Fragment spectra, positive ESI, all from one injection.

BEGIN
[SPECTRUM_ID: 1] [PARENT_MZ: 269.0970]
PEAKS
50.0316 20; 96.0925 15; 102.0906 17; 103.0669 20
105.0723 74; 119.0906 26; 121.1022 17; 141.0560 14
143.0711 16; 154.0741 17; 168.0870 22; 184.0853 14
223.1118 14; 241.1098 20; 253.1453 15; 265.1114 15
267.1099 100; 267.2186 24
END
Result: By mass alone: 143.0711 C7H11O3+, 121.1022 C9H13+. RT 16.5 min.

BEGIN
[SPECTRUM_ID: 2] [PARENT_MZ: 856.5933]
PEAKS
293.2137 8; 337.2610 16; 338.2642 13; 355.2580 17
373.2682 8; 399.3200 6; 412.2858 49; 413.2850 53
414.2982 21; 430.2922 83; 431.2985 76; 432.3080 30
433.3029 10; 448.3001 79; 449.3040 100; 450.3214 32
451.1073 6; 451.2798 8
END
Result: Best ion formula, uncertain: C50H82NO10+. Likely class: Steroids and steroid derivatives. RT 16.7 min.
Peak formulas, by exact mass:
450.3214 C26H44NO5+
449.3040 C30H41O3+
448.3001 C33H38N+
413.2850 C30H37O+
412.2858 C26H38NO3+
Ranked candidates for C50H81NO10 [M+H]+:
19% CC(CCC(=O)OC1CCC2(C)C(C1)CC(O)C1C2CC(O)C2(C)C(C(C)CCC(=O)NCC(=O)O)CCC12)C1CCC2C3C(O)CC4CC(O)CCC4(C)C3CC(O)C12C
14% CC(CCC(=O)NCC(=O)OC1CCC2(C)C(C1)CC(O)C1C2CC(O)C2(C)C(C(C)CCC(=O)O)CCC12)C1CCC2C3C(O)CC4CC(O)CCC4(C)C3CC(O)C12C
67% other

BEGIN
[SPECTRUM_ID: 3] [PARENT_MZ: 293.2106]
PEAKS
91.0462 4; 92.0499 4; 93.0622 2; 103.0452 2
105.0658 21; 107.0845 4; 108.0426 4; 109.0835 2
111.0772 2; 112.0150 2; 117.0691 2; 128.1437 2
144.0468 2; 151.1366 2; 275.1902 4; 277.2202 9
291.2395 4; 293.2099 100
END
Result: Best ion formula, uncertain: C18H29O3+. This ion alone may not settle the call. RT 17.0 min.

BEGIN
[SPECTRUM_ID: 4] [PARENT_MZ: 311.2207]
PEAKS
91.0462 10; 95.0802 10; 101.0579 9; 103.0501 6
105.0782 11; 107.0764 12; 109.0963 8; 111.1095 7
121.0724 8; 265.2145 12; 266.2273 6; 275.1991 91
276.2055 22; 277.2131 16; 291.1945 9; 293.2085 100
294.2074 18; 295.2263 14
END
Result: Likely formula C18H30O4 ([M+H]+, ion C18H31O4+). RT 17.0 min.

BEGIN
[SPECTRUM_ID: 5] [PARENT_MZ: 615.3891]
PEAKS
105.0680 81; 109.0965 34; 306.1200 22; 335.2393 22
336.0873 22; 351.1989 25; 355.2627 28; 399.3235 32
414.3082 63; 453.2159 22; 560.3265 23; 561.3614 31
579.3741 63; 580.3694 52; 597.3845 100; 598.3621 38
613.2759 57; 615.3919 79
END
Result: Best ion formula, uncertain: C36H55O8+. RT 17.0 min.

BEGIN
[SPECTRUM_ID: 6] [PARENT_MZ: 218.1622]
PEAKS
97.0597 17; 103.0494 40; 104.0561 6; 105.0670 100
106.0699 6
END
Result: By mass alone: 103.0494 C3H7N2O2+. Ranked ion formulas (unconfirmed): C8H20N5O2+ (54% of fragment height). RT 17.2 min.

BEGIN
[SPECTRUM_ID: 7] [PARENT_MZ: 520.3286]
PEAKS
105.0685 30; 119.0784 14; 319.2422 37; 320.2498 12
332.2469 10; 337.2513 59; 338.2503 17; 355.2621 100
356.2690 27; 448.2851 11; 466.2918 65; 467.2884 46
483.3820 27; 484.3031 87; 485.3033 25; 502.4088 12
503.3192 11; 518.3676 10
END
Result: Best ion formula, uncertain: C29H46NO7+. Likely class: Steroids and steroid derivatives. RT 17.3 min.
Peak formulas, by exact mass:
484.3031 C29H42NO5+ (loss of 2 H2O)
448.2851 C29H38NO3+ (loss of H8O4)
355.2621 C24H35O2+
338.2503 C23H32NO+
337.2513 C24H33O+

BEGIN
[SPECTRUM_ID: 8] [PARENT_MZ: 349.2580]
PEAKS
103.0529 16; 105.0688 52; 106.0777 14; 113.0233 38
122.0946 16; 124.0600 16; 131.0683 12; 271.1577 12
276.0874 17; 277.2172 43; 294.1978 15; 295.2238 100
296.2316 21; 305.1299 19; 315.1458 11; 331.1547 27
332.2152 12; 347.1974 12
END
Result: By mass alone: 113.0233 C5H5O3+. RT 17.5 min.

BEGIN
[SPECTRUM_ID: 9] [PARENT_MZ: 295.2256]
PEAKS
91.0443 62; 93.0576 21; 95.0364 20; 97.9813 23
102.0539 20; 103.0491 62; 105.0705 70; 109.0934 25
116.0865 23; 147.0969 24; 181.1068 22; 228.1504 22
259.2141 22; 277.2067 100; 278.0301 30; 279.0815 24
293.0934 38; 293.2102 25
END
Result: By mass alone: 105.0705 C8H9+. RT 17.5 min.

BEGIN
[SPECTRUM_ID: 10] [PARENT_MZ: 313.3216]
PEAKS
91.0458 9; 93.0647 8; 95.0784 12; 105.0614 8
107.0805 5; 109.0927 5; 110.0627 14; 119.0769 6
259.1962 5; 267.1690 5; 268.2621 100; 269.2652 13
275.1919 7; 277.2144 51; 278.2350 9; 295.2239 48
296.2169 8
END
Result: Losses from the precursor: C2H7N to 268.2621. By mass alone: 107.0805 C3H11N2O2+. RT 17.5 min.

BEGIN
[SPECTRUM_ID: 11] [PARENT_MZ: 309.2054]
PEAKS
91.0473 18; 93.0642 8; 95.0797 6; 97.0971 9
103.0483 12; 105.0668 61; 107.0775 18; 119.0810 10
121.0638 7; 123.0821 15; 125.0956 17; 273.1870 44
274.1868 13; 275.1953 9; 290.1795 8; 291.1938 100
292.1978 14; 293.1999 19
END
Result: Best ion formula, uncertain: C18H29O4+. This ion alone may not settle the call. Some main peaks are unassigned, so the spectrum may be mixed. RT 17.6 min.

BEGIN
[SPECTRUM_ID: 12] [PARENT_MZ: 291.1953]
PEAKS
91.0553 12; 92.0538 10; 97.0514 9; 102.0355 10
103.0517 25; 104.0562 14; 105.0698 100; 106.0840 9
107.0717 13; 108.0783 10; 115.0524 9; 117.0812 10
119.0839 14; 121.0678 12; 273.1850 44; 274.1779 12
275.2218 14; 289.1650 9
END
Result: Losses from the precursor: H2O to 273.1850. Ranked ion formulas (unconfirmed): C18H27O3+ (31% of fragment height). Under C18H27O3+: peaks explained: 273.1850 C18H25O2+, 105.0698 C8H9+, 91.0553 C7H7+. RT 17.6 min.

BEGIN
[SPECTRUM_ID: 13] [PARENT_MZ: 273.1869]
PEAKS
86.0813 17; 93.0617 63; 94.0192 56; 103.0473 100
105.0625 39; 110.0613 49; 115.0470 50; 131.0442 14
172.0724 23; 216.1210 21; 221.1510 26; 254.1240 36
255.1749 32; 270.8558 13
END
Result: Losses from the precursor: H2O to 255.1749. RT 17.7 min.

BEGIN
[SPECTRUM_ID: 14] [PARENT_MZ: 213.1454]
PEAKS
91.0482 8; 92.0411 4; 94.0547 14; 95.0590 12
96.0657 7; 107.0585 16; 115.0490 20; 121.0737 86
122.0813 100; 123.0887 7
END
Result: Losses from the precursor: C3H9NO2 to 122.0813. By mass alone: 122.0813 C4H12NO3+. RT 17.7 min.

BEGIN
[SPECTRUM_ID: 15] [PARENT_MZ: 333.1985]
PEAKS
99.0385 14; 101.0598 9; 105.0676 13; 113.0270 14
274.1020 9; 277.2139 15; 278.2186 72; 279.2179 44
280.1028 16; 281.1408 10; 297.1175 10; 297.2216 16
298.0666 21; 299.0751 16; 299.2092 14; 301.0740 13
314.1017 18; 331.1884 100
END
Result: Losses from the precursor: H2S to 299.2092, HCl to 297.2216. RT 17.8 min.

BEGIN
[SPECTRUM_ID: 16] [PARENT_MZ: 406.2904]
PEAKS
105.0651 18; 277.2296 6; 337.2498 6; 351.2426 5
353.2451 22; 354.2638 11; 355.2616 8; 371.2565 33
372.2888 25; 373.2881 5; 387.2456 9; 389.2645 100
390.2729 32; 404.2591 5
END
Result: Losses from the precursor: NH3 to 389.2645. By mass alone: 105.0651 C3H9N2O2+. Ranked ion formulas (unconfirmed): C19H40N3O6+ (67% of fragment height). RT 17.8 min.

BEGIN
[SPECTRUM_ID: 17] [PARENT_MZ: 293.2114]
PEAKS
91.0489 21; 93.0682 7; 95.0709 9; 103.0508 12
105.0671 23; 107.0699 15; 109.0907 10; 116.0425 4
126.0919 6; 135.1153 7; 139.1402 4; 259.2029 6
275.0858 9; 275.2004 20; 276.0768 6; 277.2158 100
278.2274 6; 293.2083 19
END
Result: Likely formula C18H28O3 ([M+H]+, ion C18H29O3+). RT 17.8 min.

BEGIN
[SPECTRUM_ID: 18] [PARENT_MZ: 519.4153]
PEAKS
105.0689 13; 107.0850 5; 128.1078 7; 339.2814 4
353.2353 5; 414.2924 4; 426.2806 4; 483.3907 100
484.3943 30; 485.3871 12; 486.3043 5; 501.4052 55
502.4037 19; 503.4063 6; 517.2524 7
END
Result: Losses from the precursor: H2O to 501.4052. By mass alone: 128.1078 C7H14NO+. RT 17.8 min.

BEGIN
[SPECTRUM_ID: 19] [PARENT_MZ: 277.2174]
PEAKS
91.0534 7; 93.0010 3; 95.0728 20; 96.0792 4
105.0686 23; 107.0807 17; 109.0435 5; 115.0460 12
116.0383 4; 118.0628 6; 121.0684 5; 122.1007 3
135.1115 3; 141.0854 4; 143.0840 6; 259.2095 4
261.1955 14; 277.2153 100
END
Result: Best ion formula, uncertain: C18H29O2+. RT 17.8 min.

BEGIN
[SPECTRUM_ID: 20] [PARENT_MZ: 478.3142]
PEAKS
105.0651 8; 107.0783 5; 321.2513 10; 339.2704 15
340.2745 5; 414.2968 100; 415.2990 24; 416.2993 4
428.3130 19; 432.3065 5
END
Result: Losses from the precursor: CH2O2 + H2O to 414.2968. By mass alone: 105.0651 C3H9N2O2+. RT 17.9 min.

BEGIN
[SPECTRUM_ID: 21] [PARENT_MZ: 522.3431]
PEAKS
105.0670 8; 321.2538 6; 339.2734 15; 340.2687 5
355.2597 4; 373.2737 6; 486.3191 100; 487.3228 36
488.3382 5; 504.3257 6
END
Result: Likely formula C29H47NO7 ([M+H]+, ion C29H48NO7+). Likely class: Steroids and steroid derivatives. RT 17.9 min.
Peak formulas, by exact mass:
486.3191 C29H44NO5+ (loss of 2 H2O)
373.2737 C24H37O3+

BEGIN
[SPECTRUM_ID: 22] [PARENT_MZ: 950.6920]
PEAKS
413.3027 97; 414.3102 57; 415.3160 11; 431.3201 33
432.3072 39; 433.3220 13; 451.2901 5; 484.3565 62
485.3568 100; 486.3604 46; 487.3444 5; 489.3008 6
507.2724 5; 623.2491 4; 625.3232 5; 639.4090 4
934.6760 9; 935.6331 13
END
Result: Best ion formula, uncertain: C54H96NO12+. Likely class: Steroids and steroid derivatives. This ion alone may not settle the call. RT 17.9 min.
Peak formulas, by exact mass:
639.4090 C35H59O10+
625.3232 C32H49O12+
489.3008 C32H41O4+
487.3444 C30H47O5+
484.3565 C34H46NO+
451.2901 C22H43O9+
413.3027 C27H41O3+

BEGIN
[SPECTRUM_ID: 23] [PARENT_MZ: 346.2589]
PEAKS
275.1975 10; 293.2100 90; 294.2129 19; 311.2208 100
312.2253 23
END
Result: Losses from the precursor: H2O + NH3 to 311.2208. Ranked ion formulas (unconfirmed): C18H36NO5+ (48% of fragment height). Under C18H36NO5+: assigned ions: 311.2208 C18H31O4+, 293.2100 C18H29O3+. RT 17.9 min.

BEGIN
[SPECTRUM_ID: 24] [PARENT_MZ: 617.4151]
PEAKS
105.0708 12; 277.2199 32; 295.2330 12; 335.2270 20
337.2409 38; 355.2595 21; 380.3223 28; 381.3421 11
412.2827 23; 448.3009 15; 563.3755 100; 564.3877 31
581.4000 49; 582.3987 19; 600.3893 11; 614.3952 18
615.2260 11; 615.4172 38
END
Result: Losses from the precursor: NH3 to 600.3893. By mass alone: 105.0708 C8H9+. RT 18.0 min.

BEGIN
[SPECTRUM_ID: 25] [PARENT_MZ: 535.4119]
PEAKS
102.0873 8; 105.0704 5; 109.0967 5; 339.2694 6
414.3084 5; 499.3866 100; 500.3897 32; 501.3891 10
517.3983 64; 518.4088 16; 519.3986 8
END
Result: Likely formula C31H54N2O5 ([M+H]+, ion C31H55N2O5+). RT 18.0 min.
Peak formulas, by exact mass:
517.3983 C31H53N2O4+ (loss of H2O)
499.3866 C31H51N2O3+ (loss of 2 H2O)
105.0704 C8H9+
Ranked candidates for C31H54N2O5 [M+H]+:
6% CC(=O)N(O)CCCCCNC(=O)CCC(C)C1CCC2C3C(O)CC4CC(O)CCC4(C)C3CCC12C (in silico)
5% CC(=O)N(O)CCCCCNC(=O)CCC(C)C1CCC2C3CCC4CC(O)CCC4(C)C3CC(O)C12C (in silico)
89% other

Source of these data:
Source: Niallia circulans
Acquired on: micrOTOF-Q II
Preparation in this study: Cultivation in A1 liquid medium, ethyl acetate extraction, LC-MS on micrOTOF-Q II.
Sample metadata: medium: A1 liquid medium; extract: ethyl acetate; material: culture extract
Title: Dataset Creation from GNPS Molcular Networking - LOTE03
